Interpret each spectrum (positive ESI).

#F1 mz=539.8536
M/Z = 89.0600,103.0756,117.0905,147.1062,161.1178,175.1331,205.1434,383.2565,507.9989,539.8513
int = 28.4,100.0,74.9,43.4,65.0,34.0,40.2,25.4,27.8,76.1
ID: Low-mass fragments fit 89.0600 C4H9O2+. Often a marker: 89.0600 (polyethylene glycol unit); isomers are possible. No formula scored well. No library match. It comes off at 319 s.

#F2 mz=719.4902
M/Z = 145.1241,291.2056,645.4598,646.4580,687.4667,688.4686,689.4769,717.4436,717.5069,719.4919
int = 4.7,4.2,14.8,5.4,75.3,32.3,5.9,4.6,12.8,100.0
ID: Losses from the precursor: CH4O to 687.4667. Low-mass fragments fit 145.1241 C8H17O2+. No formula scored well. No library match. It comes off at 496 s.

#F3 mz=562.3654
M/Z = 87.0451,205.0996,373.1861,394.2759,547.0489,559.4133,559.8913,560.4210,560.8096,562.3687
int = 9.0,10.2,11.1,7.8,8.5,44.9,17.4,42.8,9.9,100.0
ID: Low-mass fragments fit 87.0451 C4H7O2+. No formula scored well. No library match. It comes off at 443 s.

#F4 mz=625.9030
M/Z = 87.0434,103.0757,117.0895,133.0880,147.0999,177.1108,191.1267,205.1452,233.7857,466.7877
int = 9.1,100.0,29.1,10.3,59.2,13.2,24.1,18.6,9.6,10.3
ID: Low-mass fragments fit 87.0434 C4H7O2+. No formula scored well. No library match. It comes off at 263 s.

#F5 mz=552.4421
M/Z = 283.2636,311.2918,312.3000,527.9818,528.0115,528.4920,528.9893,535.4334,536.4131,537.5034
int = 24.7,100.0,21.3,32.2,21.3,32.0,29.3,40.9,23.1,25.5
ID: Best ion formula, uncertain: C29H62NO8+. This scan alone may not settle the call. Much of the strong signal is not assigned to this ion. It comes off at 474 s.

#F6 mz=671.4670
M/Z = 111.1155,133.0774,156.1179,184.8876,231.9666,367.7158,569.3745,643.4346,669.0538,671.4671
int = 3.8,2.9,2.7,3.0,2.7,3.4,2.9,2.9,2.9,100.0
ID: Losses from the precursor: C2H4 to 643.4346. Low-mass fragments fit 111.1155 C8H15+. No formula scored well. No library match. It comes off at 500 s.

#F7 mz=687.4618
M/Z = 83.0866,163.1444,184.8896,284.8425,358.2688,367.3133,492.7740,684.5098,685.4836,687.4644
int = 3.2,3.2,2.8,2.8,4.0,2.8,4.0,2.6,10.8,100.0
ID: Low-mass fragments fit 83.0866 C6H11+. No formula scored well. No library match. It comes off at 491 s.

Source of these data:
Organism: Homo sapiens
MS platform: maXis
Extract: ethanol-water 1:1
Material: facial skin swab
Clinical group: healthy
Method: C18 reverse phase, ESI positive, maXis
Data set: Shiseido skin samples
